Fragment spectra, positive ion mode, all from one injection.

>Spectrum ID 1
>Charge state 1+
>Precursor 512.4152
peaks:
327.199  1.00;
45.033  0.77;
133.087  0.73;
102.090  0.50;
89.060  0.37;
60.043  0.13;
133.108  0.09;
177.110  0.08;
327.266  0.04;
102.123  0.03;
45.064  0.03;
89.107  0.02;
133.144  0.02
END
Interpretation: C26H58NO8+; most likely C26H54O8 as [M+NH4]+. No structure assigned. Observed at 8.9 min.

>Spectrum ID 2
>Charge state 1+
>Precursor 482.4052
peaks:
89.061  1.00;
45.033  0.73 C2H5O+;
283.176  0.70 C12H27O7+ (loss of C13H29N);
133.085  0.52;
195.122  0.52 C8H19O5+;
176.131  0.15;
282.906  0.15;
283.043  0.13;
177.112  0.12;
89.108  0.06;
88.915  0.06;
199.111  0.05;
133.175  0.04;
195.184  0.03;
177.036  0.03;
45.067  0.03;
441.681  0.02
END
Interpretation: C25H56NO7+; most likely C25H52O7 as [M+NH4]+. No structure assigned. Likely class: Organooxygen compounds. (p = 0.83). Observed at 9.0 min.
Candidates for C25H52O7 [M+NH4]+, with the chance of each: CCCCCCCCCCCCCOCCOCCOCCOCCOCCOCCO (0.12) | CCCCCCCCCCCC(C)OCCOCCOCCOCCOCCOCCO (in silico) (0.07) | something else (0.81)

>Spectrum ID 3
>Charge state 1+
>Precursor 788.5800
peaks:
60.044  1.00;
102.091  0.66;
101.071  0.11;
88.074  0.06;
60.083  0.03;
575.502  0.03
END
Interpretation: Low-mass fragments fit 102.091 C5H12NO+, 101.071 C4H9N2O+, 60.044 C2H6NO+. Observed at 9.0 min.

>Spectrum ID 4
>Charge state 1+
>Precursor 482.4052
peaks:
283.174  1.00 C12H27O7+ (loss of C13H29N);
133.085  0.37;
482.404  0.19 C25H56NO7+ (precursor);
239.148  0.12 C10H23O6+;
221.138  0.12;
283.224  0.06;
465.934  0.03;
283.263  0.03;
283.303  0.02;
133.132  0.02;
465.347  0.02;
284.265  0.02
END
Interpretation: C25H56NO7+; most likely C25H52O7 as [M+NH4]+. No structure assigned. (p = 0.85). Observed at 9.0 min.
Candidates for C25H52O7 [M+NH4]+, with the chance of each: CCCCCCCCCCCCCOCCOCCOCCOCCOCCOCCO (0.24) | CCCCCCCCCCCC(C)OCCOCCOCCOCCOCCOCCO (in silico) (0.08) | something else (0.68)

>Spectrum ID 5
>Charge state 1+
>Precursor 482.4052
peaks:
45.033  1.00 C2H5O+;
283.174  0.84 C12H27O7+ (loss of C13H29N);
133.084  0.62;
177.112  0.56;
186.219  0.45;
89.058  0.40;
239.154  0.39;
60.043  0.32;
195.125  0.23 C11H17NO2+•;
239.189  0.06;
133.116  0.05;
102.088  0.04;
239.237  0.04;
177.172  0.03;
45.068  0.03;
283.257  0.03
END
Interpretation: The ion is C25H56NO7+. This scan alone may not settle the call. (p = 0.95). Observed at 9.0 min.

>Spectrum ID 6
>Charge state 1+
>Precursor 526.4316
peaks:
526.432  1.00 C27H60NO8+ (precursor);
327.202  0.71 C14H31O8+ (loss of C13H29N);
177.111  0.12;
509.398  0.10;
327.266  0.09;
283.178  0.09;
106.863  0.07;
327.860  0.06;
327.354  0.06;
524.902  0.03;
328.199  0.03;
327.966  0.03;
300.032  0.02
END
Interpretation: C27H60NO8+; most likely C27H56O8 as [M+NH4]+. No structure assigned. Likely class: Organooxygen compounds. This scan alone may not settle the call. (p = 0.90). Observed at 9.0 min.

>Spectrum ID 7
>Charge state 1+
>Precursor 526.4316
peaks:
89.060  1.00;
45.033  0.90 C2H5O+;
133.084  0.43;
60.045  0.43;
57.070  0.25 C4H9+;
484.588  0.17;
134.162  0.13;
87.917  0.09;
60.068  0.04;
133.128  0.03;
133.156  0.03;
45.069  0.02
END
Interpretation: Tentative composition C27H60NO8+. Likely class: Organooxygen compounds. (p = 0.72). Observed at 9.0 min.

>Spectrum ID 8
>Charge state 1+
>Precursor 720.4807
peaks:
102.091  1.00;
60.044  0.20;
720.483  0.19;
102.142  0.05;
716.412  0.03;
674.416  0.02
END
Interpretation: Formula candidates: C37H71NO10P+ 0.29. Low-mass fragments fit 60.044 C2H6NO+. Observed at 9.0 min.

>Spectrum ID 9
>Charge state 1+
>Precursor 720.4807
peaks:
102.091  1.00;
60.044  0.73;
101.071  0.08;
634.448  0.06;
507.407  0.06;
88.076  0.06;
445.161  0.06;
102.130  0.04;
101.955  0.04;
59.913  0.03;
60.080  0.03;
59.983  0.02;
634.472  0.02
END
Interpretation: Low-mass fragments fit 102.091 C5H12NO+, 101.071 C4H9N2O+, 88.076 C4H10NO+, 60.044 C2H6NO+. Observed at 9.0 min.

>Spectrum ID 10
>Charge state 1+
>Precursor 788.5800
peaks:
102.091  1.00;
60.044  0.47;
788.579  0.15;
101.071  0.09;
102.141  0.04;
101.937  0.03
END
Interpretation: Low-mass fragments fit 101.071 C4H9N2O+, 60.044 C2H6NO+. Observed at 9.0 min.

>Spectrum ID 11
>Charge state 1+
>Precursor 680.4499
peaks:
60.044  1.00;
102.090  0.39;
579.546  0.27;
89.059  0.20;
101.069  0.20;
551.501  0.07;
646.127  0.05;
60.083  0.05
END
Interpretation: Low-mass fragments fit 89.059 C4H9O2+, 60.044 C2H6NO+. Commonly read as 89.059 (polyethylene glycol unit), though other structures fit. Observed at 9.0 min.

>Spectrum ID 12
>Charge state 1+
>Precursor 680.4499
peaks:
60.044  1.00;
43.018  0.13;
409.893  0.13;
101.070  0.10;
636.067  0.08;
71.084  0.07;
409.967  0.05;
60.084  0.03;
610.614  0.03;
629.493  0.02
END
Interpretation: Low-mass fragments fit 101.070 C4H9N2O+, 60.044 C2H6NO+, 43.018 C2H3O+. Observed at 9.0 min.

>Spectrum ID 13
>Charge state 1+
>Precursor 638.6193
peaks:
60.044  1.00 C2H6NO+;
102.091  0.47 C5H12NO+;
537.536  0.21 C34H69N2O2+ (loss of C5H11NO);
299.306  0.06 C18H39N2O+;
60.082  0.03;
534.863  0.03;
539.035  0.03;
264.257  0.03
END
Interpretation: Tentative composition C39H80N3O3+. (p = 0.60). Observed at 9.1 min.

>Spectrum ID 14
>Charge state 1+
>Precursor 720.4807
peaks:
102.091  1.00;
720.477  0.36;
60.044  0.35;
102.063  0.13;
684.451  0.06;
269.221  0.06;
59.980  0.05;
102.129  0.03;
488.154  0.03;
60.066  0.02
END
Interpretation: Low-mass fragments fit 102.091 C5H12NO+, 60.044 C2H6NO+. Observed at 9.1 min.

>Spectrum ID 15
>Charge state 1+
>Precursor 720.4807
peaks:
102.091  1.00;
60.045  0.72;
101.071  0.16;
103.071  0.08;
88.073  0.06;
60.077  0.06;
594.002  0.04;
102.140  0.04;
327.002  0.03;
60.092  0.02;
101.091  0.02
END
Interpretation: Low-mass fragments fit 102.091 C5H12NO+, 101.071 C4H9N2O+, 60.045 C2H6NO+. Observed at 9.1 min.

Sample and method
Organism: Thapsia garganica
Preparation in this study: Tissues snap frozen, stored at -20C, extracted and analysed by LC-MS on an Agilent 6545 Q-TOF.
Study: Thapsia Chemical Defense
